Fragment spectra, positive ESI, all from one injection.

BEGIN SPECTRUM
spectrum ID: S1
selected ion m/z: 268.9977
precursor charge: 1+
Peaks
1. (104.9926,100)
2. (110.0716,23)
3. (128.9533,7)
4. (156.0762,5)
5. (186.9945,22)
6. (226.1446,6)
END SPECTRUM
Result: Reads as salt cluster ion (C6H9O6Na4+). Confidence 0.97. Observed at 384 s.

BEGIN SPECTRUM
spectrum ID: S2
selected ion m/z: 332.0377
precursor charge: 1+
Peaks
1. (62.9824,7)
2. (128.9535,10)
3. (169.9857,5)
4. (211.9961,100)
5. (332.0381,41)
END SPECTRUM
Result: Candidate ion formulas, none certain: C9H19NO6PS2+ (score 0.18, explains 62%). Observed at 529 s.

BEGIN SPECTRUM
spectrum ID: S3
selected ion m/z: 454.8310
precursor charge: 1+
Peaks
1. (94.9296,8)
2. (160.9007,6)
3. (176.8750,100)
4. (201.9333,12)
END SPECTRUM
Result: Likely inorganic or metal-containing ion. Confidence 0.65. Observed at 399 s.

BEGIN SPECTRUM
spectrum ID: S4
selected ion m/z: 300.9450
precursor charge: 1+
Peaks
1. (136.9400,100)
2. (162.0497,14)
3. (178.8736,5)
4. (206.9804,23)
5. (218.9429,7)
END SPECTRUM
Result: Likely inorganic or metal-containing ion. Confidence 0.80. Observed at 410 s.

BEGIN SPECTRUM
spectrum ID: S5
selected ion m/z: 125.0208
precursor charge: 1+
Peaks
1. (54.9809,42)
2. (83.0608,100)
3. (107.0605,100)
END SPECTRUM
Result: Best ion formula, uncertain: C4H6NaO3+. Another ion of the same compound would help confirm this. Observed at 507 s.

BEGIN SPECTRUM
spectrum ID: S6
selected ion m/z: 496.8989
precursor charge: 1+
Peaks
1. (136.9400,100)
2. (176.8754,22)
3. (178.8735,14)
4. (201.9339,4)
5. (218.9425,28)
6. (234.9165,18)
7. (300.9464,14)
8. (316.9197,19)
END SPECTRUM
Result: Likely inorganic or metal-containing ion. Confidence 0.80. Observed at 400 s.

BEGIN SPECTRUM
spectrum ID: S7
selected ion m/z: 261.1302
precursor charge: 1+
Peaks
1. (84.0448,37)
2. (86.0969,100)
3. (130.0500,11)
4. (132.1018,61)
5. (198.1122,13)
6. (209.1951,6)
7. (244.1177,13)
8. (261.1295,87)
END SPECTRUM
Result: By mass alone: 132.1018 C6H14NO2+. Observed at 520 s.

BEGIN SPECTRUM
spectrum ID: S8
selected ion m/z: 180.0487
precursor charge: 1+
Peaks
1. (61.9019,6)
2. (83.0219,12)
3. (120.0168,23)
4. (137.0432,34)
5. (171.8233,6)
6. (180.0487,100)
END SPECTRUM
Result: C4H7N5NaO2+; most likely C4H7N5O2 as [M+Na]+. No structure assigned. Confidence 0.81. Observed at 434 s.
Peaks:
  180.0487 = precursor
  120.0168 = C3H3N3NaO+

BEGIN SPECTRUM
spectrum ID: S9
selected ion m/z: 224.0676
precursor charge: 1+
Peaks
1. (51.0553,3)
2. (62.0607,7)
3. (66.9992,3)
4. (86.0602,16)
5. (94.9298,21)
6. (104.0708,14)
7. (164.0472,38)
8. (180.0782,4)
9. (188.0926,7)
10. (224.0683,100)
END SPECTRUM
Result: Neutral losses: HCl to 188.0926, CO2 to 180.0782, C2H4O2 to 164.0472. By mass alone: 104.0708 C4H10NO2+, 86.0602 C4H8NO+, 62.0607 C2H8NO+. Observed at 396 s.

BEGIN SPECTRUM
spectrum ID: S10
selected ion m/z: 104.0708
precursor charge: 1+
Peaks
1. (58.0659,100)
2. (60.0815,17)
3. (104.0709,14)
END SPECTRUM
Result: C4H10NO2+; most likely C4H9NO2 as [M+H]+. No structure assigned. Class: Carboxylic acids and derivatives. Confidence 0.77. Observed at 434 s.
Peaks:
  104.0709 = precursor
  60.0815 = C3H10N+
  58.0659 = C3H8N+
Structure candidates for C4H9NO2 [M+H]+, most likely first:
  Dimethylglycine, CN(C)CC(=O)O, p=0.29
  N-Ethylglycine, CCNCC(=O)O, p=0.08
  3-amino-1-hydroxybutan-2-one, CC(N)C(=O)CO, p=0.04
  something else, p=0.59

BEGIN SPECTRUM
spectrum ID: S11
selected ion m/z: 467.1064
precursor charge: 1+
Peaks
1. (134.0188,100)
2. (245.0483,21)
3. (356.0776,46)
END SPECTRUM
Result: Candidate ion formulas, none certain: C24H20FN2O5S+ (score 0.19, explains 83%). Observed at 495 s.

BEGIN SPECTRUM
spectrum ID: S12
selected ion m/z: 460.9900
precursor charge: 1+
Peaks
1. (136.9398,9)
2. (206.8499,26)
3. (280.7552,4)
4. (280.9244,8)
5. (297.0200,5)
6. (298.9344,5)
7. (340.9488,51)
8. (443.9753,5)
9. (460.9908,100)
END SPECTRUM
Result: Likely inorganic or metal-containing ion. Confidence 0.65. Observed at 433 s.

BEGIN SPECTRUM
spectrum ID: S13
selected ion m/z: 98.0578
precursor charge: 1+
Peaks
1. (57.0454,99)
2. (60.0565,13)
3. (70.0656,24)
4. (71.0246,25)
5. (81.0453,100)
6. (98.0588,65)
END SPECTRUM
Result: By mass alone: 57.0454 C2H5N2+. Observed at 419 s.

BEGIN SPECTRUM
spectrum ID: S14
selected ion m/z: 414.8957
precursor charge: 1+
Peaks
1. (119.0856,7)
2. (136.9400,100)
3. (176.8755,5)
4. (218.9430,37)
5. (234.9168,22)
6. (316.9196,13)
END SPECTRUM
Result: Neutral losses: H3PO4 to 316.9196. By mass alone: 119.0856 C9H11+. Observed at 406 s.

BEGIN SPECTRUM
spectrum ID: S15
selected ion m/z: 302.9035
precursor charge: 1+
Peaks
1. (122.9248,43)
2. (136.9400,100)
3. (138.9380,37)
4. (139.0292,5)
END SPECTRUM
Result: Likely inorganic or metal-containing ion. Confidence 0.80. Observed at 400 s.

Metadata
Sample origin: Homo sapiens
MS platform: Q-Exactive HF
Run details: time: after training; treatment: after mindfulness training
Data set: Metabolomic and lipidomic analysis of mindfulness treatment
Tags: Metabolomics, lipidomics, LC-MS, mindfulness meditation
